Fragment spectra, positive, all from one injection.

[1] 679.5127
m/z: 83.0856 | RelativeIntensity: 2 | id: C6H11+
m/z: 100.1123 | RelativeIntensity: 20 | id: C6H14N+
m/z: 128.0706 | RelativeIntensity: 3 | id: C6H10NO2+
m/z: 139.0869 | RelativeIntensity: 2 | id: C7H11N2O+
m/z: 182.1543 | RelativeIntensity: 4 | id: C11H20NO+
m/z: 209.1649 | RelativeIntensity: 24 | id: C12H21N2O+
m/z: 210.1488 | RelativeIntensity: 25 | id: C12H20NO2+
m/z: 226.1912 | RelativeIntensity: 4 | id: C12H24N3O+
m/z: 227.1759 | RelativeIntensity: 2 | id: C12H23N2O2+
m/z: 228.1602 | RelativeIntensity: 3 | id: C12H22NO3+
m/z: 309.2522 | RelativeIntensity: 1
m/z: 326.2808 | RelativeIntensity: 6 | id: C18H36N3O2+
m/z: 336.2276 | RelativeIntensity: 6 | id: C18H30N3O3+
m/z: 337.2122 | RelativeIntensity: 2
m/z: 435.3290 | RelativeIntensity: 4 | id: C19H43N6O5+
m/z: 436.3169 | RelativeIntensity: 3 | id: C24H42N3O4+
m/z: 452.3592 | RelativeIntensity: 5 | id: C24H46N5O3+
m/z: 453.3433 | RelativeIntensity: 2 | id: C24H45N4O4+
m/z: 552.4470 | RelativeIntensity: 3 | id: C30H58N5O4+
m/z: 562.3977 | RelativeIntensity: 2 | id: C30H52N5O5+
m/z: 661.5010 | RelativeIntensity: 13 | id: C36H65N6O5+ loss of H2O
m/z: 679.5120 | RelativeIntensity: 100 | id: precursor
Interpretation: Tentatively O=C1CCCCC(=O)NCCCCCCNC(=O)CCCCC(=O)NCCCCCCNC(=O)CCCCC(=O)NCCCCCCN1 or a related isomer (C36H66N6O6, [M+H]+). Likely class: Lactams. RT 4.0 min.
Chance of each structure for C36H66N6O6 [M+H]+: O=C1CCCCC(=O)NCCCCCCNC(=O)CCCCC(=O)NCCCCCCNC(=O)CCCCC(=O)NCCCCCCN1 (0.35) | something else (0.65)

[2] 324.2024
m/z: 59.0494 | RelativeIntensity: 14 | id: C3H7O+
m/z: 95.0857 | RelativeIntensity: 35 | id: C7H11+
m/z: 97.0651 | RelativeIntensity: 47 | id: C6H9O+
m/z: 99.0443 | RelativeIntensity: 22 | id: C5H7O2+
m/z: 101.0601 | RelativeIntensity: 46 | id: C5H9O2+
m/z: 111.0444 | RelativeIntensity: 13 | id: C6H7O2+
m/z: 113.0599 | RelativeIntensity: 15 | id: C6H9O2+
m/z: 115.0755 | RelativeIntensity: 13 | id: C6H11O2+
m/z: 123.0805 | RelativeIntensity: 15 | id: C8H11O+
m/z: 131.0702 | RelativeIntensity: 32 | id: C6H11O3+
m/z: 137.0961 | RelativeIntensity: 15 | id: C9H13O+
m/z: 165.0909 | RelativeIntensity: 16 | id: C10H13O2+
m/z: 169.0859 | RelativeIntensity: 26 | id: C9H13O3+
m/z: 173.0725 | RelativeIntensity: 17
m/z: 201.0678 | RelativeIntensity: 16
m/z: 203.0467 | RelativeIntensity: 100
m/z: 219.0788 | RelativeIntensity: 22
m/z: 261.0891 | RelativeIntensity: 38
m/z: 289.1435 | RelativeIntensity: 12
m/z: 306.1382 | RelativeIntensity: 14
m/z: 307.0885 | RelativeIntensity: 15
m/z: 307.1192 | RelativeIntensity: 15
Interpretation: C14H30NO7+; most likely C14H26O7 as [M+NH4]+. No structure assigned. This scan alone may not settle the call. RT 4.0 min.

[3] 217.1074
m/z: 55.0545 | RelativeIntensity: 8 | id: C4H7+
m/z: 83.0492 | RelativeIntensity: 14 | id: C5H7O+
m/z: 85.0650 | RelativeIntensity: 4
m/z: 89.0599 | RelativeIntensity: 19 | id: C4H9O2+
m/z: 93.0702 | RelativeIntensity: 3
m/z: 101.0600 | RelativeIntensity: 16 | id: C5H9O2+
m/z: 111.0443 | RelativeIntensity: 65 | id: C6H7O2+
m/z: 119.0857 | RelativeIntensity: 3
m/z: 123.0806 | RelativeIntensity: 5 | id: C8H11O+ loss of C2H6O4
m/z: 127.0753 | RelativeIntensity: 5 | id: C7H11O2+ loss of C3H6O3
m/z: 129.0547 | RelativeIntensity: 17 | id: C6H9O3+ loss of C4H8O2
m/z: 155.0703 | RelativeIntensity: 92 | id: C8H11O3+ loss of C2H6O2
m/z: 157.0415 | RelativeIntensity: 8
m/z: 157.1013 | RelativeIntensity: 5
m/z: 171.1163 | RelativeIntensity: 7
m/z: 173.0808 | RelativeIntensity: 100 | id: C8H13O4+ loss of C2H4O
m/z: 175.1117 | RelativeIntensity: 7
m/z: 189.0904 | RelativeIntensity: 3
m/z: 189.1273 | RelativeIntensity: 4
m/z: 199.0958 | RelativeIntensity: 10 | id: C10H15O4+ loss of H2O
m/z: 199.1119 | RelativeIntensity: 3
m/z: 217.1066 | RelativeIntensity: 95 | id: precursor
Interpretation: Tentatively Lactone G (AA-DEG), O=C1CCCCC(=O)OCCOCCO1 or a related isomer (C10H16O5, [M+H]+). RT 4.0 min.
Chance of each structure for C10H16O5 [M+H]+: Lactone G (AA-DEG), O=C1CCCCC(=O)OCCOCCO1 (0.30) | something else (0.70)

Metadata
Organism listed for the study: Cyanobacteria
Mass spectrometer: Q Exactive
Preparation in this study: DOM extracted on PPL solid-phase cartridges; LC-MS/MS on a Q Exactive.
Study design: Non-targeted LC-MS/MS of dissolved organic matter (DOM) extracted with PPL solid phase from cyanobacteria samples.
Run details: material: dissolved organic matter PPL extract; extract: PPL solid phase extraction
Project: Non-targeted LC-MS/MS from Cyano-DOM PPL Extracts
